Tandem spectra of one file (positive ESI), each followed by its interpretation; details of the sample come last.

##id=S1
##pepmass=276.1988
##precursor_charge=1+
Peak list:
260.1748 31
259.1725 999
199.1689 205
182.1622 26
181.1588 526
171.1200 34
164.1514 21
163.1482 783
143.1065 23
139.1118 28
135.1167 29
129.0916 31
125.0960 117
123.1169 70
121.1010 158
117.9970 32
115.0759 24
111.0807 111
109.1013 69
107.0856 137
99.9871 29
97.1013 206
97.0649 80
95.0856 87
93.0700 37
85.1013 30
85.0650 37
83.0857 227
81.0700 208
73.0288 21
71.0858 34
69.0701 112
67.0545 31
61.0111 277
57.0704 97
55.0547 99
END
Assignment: Neutral losses: NH3 to 259.1725. Formula candidates: C14H30NO2S+ 0.81. If right, neutral C14H29NO2S, [M+H]+. If C14H30NO2S+: fragments: 259.1725 C14H27O2S+, 199.1689 C12H23O2+, 181.1588 C12H21O+, 163.1482 C12H19+, 125.0960 C8H13O+, 123.1169 C9H15+, 121.1010 C9H13+, 111.0807 C7H11O+, 109.1013 C8H13+, 107.0856 C8H11+, 97.1013 C7H13+, 97.0649 C6H9O+, 95.0856 C7H11+, 83.0857 C6H11+, 81.0700 C6H9+, 69.0701 C5H9+, 61.0111 C2H5S+, 57.0704 C4H9+, 55.0547 C4H7+. It comes off at 287 s.

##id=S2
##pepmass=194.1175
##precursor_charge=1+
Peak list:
194.1177 999 <precursor>
155.1483 6
149.0596 10
136.0476 10
135.0441 531 <C8H7O2+>
111.9685 9
107.0490 34 <C7H7O+>
89.0597 43
58.0656 169 <C3H8N+>
56.0602 6
END
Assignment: [M]+ of C11H16NO2; best candidate, uncertain: (4-carboxyphenyl)methyl-trimethylazanium, C[N+](C)(C)Cc1ccc(C(=O)O)cc1. It comes off at 270 s.
Ranked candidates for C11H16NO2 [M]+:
  (4-carboxyphenyl)methyl-trimethylazanium, C[N+](C)(C)Cc1ccc(C(=O)O)cc1: 0.58
  (3-carboxyphenyl)methyl-trimethylazanium, C[N+](C)(C)Cc1cccc(C(=O)O)c1: 0.06
  not listed: 0.36

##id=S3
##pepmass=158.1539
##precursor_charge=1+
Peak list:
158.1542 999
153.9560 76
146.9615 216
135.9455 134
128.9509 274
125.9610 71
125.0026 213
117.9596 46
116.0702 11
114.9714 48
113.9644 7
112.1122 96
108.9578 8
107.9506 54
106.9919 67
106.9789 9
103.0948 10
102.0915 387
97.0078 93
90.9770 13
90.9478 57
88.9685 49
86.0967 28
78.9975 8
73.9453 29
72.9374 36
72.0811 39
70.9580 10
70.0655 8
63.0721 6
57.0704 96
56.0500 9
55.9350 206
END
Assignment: C9H20NO+; most likely C9H19NO as [M+H]+. No structure assigned. It comes off at 272 s.

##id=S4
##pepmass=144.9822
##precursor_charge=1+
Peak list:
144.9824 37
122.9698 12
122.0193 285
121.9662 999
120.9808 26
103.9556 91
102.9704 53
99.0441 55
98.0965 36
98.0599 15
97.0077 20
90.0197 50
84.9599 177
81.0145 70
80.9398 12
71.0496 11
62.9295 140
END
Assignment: Likely inorganic or metal-containing ion. It comes off at 270 s.

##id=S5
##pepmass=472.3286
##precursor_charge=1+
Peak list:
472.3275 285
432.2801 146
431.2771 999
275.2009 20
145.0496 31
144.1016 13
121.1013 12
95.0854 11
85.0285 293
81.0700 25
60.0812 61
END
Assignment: Best ion formula, uncertain: C25H46NO7+. A better scan would help confirm this. Much of the strong signal is not assigned to this ion. It comes off at 280 s.

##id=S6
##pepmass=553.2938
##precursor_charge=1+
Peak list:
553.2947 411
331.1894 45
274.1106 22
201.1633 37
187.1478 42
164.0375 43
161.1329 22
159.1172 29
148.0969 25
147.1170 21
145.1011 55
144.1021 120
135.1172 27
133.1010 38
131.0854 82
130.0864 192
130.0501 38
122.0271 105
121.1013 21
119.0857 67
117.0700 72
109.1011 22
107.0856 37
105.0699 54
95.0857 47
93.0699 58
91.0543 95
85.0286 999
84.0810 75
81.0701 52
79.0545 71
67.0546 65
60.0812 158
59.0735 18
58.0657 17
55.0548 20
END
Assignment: Fragments with one fitting formula: 145.1011 C11H13+, 144.1021 C7H14NO2+, 131.0854 C10H11+, 130.0864 C6H12NO2+, 119.0857 C9H11+, 117.0700 C9H9+, 105.0699 C8H9+, 93.0699 C7H9+, 91.0543 C7H7+, 85.0286 C4H5O2+, 84.0810 C5H10N+, 81.0701 C6H9+, 79.0545 C6H7+, 67.0546 C5H7+, 60.0812 C3H10N+. Formula candidates: C28H45N2O7S+ 0.41. It comes off at 282 s.

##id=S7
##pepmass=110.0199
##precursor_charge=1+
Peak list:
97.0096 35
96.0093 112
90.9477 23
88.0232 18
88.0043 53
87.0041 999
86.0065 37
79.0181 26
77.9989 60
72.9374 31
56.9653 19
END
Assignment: Reads as magnesium adduct ion (MgC2H4N3O+). A better scan would help confirm this. It comes off at 288 s.

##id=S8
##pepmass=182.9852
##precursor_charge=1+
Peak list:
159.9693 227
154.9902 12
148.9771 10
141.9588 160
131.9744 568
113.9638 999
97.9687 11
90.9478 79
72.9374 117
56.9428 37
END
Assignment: Likely inorganic or metal-containing ion. It comes off at 273 s.

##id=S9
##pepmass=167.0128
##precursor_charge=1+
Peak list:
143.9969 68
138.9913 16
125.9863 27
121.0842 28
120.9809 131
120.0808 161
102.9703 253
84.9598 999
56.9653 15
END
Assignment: Reads as calcium adduct ion (CaC5H7N2O2+). It comes off at 283 s.

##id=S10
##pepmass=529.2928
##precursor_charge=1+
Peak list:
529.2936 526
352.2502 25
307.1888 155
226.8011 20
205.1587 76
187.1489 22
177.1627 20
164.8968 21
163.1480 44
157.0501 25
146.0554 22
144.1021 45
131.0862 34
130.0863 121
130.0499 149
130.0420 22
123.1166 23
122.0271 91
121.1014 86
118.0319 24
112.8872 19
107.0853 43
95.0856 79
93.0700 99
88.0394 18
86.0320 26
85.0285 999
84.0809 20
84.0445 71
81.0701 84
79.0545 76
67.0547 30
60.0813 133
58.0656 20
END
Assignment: Fragments with one fitting formula: 130.0863 C6H12NO2+, 130.0499 C5H8NO3+, 121.1014 C9H13+, 95.0856 C7H11+, 93.0700 C7H9+, 85.0285 C4H5O2+, 84.0445 C4H6NO+, 81.0701 C6H9+, 79.0545 C6H7+, 60.0813 C3H10N+. It comes off at 281 s.

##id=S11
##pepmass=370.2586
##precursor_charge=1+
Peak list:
317.2108 478 <C20H29O3+>
299.2000 838 <C20H27O2+>
281.1898 249 <C20H25O+>
271.2055 248 <C19H27O+>
257.1900 218 <C18H25O+>
253.1949 158 <C19H25+>
239.1796 193 <C18H23+>
233.1537 999
215.1431 355
215.1084 122
197.1327 140 <C15H17+>
187.1481 360 <C14H19+>
187.1124 172 <C13H15O+>
183.1169 150 <C14H15+>
177.0912 155 <C11H13O2+>
173.1326 777 <C13H17+>
173.0966 162 <C12H13O+>
171.1171 175 <C13H15+>
169.1013 274 <C13H13+>
163.0754 578 <C10H11O2+>
159.1171 144 <C12H15+>
157.1015 120 <C12H13+>
155.0859 101 <C12H11+>
145.1014 250 <C11H13+>
143.0855 119 <C11H11+>
139.0754 114 <C8H11O2+>
133.0649 122 <C9H9O+>
131.0856 394 <C10H11+>
119.0855 139 <C9H11+>
117.0699 291 <C9H9+>
105.0701 146 <C8H9+>
95.0855 196 <C7H11+>
93.0699 140 <C7H9+>
91.0542 113 <C7H7+>
81.0700 132 <C6H9+>
67.0546 134 <C5H7+>
END
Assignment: Ion formula C20H36NO5+; adduct and structure open. Likely class: Fatty Acyls. It comes off at 276 s.

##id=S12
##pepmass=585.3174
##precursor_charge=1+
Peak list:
585.3228 275 <precursor>
573.3258 30
458.7866 31
424.2151 31
401.2304 63
400.2502 29
316.2243 206 <C18H31NNaO2+>
299.1364 49
194.1444 26
148.0041 999 <C2H7NNaO3S+>
144.1016 44 <C7H14NO2+>
85.0288 29
61.0183 20
END
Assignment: Best ion formula, uncertain: C27H50N2NaO8S+. It comes off at 276 s.
Ranked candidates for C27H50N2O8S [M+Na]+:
  C[N+](C)(C)CC(CC(=O)[O-])OC(=O)CCCCCCCC=CCCCCCCCC(=O)NCCS(=O)(=O)O (in silico): 0.15
  not listed: 0.85

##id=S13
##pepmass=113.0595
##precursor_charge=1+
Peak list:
113.0598 999 <precursor>
104.0818 23
99.0062 27
98.0073 101
96.0081 65
91.0011 21
90.9478 46
90.0007 36
89.0020 163
86.0714 33
81.0145 7
72.9374 101
70.0656 8
70.0290 106
69.0339 657 <C4H5O+>
68.0499 38
60.9582 17
END
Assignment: [M+H-H2O]+ of C6H10O3; best candidate, uncertain: (Hydroxyethyl)methacrylate, C=C(C)C(=O)OCCO. A better scan would help confirm this. It comes off at 292 s.
Ranked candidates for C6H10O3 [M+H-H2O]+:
  (Hydroxyethyl)methacrylate, C=C(C)C(=O)OCCO: 0.66
  not listed: 0.34

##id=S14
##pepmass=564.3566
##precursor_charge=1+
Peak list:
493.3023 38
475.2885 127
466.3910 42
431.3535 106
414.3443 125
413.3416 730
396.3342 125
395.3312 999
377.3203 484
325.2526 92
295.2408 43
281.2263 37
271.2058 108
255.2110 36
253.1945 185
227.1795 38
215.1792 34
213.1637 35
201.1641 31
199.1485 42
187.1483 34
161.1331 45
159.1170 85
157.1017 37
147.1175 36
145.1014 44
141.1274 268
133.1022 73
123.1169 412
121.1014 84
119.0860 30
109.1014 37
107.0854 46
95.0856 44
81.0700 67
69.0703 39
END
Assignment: C28H54NO8S+; most likely C28H50O8S as [M+NH4]+. No structure assigned. It comes off at 296 s.

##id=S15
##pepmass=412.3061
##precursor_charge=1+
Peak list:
395.2943 11
377.2686 17
360.2609 42
359.2583 329 <C23H35O3+>
342.2519 114
341.2477 999 <C23H33O2+>
323.2368 126 <C23H31O+>
305.2251 38
281.2260 74 <C21H29+>
279.2100 17
253.1948 12
245.1531 14
233.1534 20
231.1378 21
213.1636 55 <C16H21+>
213.1276 51 <C15H17O+>
199.1474 19
187.1491 11
185.1329 38
173.1328 18
171.1169 54 <C13H15+>
163.1483 11
161.1327 22
159.1172 60 <C12H15+>
157.1016 17
145.1009 16
143.0856 11
135.0800 12
123.1171 14
121.1012 16
119.0857 21
107.0857 20
105.0702 15
95.0859 12
83.0858 11
81.0700 14
END
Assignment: [M+NH4]+ of C23H38O5; best candidate, uncertain: Norcholic acid, CC(CC(=O)O)C1CCC2C3C(O)CC4CC(O)CCC4(C)C3CC(O)C12C. Likely class: Steroids and steroid derivatives. It comes off at 274 s.
Ranked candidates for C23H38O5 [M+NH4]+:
  Norcholic acid, CC(CC(=O)O)C1CCC2C3C(O)CC4CC(O)CCC4(C)C3CC(O)C12C: 0.53
  CC(CCC(=O)O)C1CCC2C1C(O)CC1C2C(O)CC2CC(O)CCC21C: 0.08
  CC(CCC(=O)O)C1CCC2C3C(O)CC4CC(O)CCC4C3CC(O)C12C: 0.05
  Noravicholic acid, CC(CC(=O)O)C1C(O)CC2C3C(O)CC4CC(O)CCC4(C)C3CCC21C: 0.04
  CC(CCC(=O)O)C1C(O)CC2C1CCC1C2C(O)CC2CC(O)CCC21C: 0.04
  not listed: 0.26

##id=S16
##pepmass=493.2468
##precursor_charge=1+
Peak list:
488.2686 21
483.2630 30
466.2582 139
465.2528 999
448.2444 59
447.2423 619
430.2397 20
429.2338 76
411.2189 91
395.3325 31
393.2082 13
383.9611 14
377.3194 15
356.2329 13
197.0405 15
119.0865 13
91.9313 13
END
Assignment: Neutral losses: CO to 465.2528, CH2O2 to 447.2423. It comes off at 297 s.
